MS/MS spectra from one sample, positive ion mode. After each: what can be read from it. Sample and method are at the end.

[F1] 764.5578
184.0726   999 [C5H15NO4P+]; 387.2851   272; 625.5164   153; 584.4594   144; 717.4892   121; 341.3063   107 [C21H41O3+]; 464.3045   107 [C27H45O4P+•]; 707.4576   96; 105.0700   95 [C8H9+]; 109.0623   95; 627.5306   92; 146.9818   91; 579.5103   89; 104.1064   86 [C5H14NO+]; 164.0113   85 [C4H7NO4P+]; 265.2477   85; 293.2870   85; 389.3402   85 [C26H45O2+]; 421.3681   85 [C27H49O3+]; 208.0573   84; 764.5491   84; 145.0991   82; 718.4916   81; 193.1738   79; 627.5851   79; 649.7642   79; 704.2012   79; 109.0997   78; 279.2721   78; 99.9462   75; 149.0915   75; 349.2070   75; 562.4863   75; 623.4933   74; 338.1041   72; 533.2086   72
Call: Ion formula probably C44H79NO7P+. Class: Glycerophospholipids. Confidence 0.74. tR 1.9 min.

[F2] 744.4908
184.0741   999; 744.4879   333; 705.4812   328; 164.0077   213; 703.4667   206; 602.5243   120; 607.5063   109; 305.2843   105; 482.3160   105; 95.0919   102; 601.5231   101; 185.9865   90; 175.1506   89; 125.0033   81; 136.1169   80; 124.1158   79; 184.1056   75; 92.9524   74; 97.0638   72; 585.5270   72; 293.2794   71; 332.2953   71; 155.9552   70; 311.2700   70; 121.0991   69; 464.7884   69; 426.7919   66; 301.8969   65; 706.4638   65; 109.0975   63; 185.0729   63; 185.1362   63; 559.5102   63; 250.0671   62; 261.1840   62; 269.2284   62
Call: Formula candidates: C41H72NNaO7P+ 0.08. tR 2.4 min.

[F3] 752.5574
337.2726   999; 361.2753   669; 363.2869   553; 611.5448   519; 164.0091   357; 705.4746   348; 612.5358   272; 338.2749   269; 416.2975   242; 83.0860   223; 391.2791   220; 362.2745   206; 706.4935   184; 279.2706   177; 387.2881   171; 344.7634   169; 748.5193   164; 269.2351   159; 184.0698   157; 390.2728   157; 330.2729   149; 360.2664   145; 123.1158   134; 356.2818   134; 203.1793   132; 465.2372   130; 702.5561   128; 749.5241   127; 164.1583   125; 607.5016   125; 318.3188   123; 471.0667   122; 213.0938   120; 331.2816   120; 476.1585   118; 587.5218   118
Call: Ion formula probably C43H79NO7P+. tR 3.0 min.

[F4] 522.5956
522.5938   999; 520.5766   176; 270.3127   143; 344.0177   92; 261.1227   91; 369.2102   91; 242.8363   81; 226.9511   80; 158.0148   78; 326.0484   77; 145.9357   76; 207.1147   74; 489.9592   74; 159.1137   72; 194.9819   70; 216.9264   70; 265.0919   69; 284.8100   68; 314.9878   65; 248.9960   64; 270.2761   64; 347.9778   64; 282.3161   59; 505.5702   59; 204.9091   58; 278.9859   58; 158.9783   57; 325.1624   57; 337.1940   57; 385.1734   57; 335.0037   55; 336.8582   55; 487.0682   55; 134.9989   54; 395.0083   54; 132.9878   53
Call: Ion formula probably C36H76N+. tR 3.7 min.

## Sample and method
Instrument: maXis
Sample metadata: method: C18 reversed-phase, positive ESI, maXis qTOF; run type: blank
Title: Cross Sectional CF Sputum Samples
Repository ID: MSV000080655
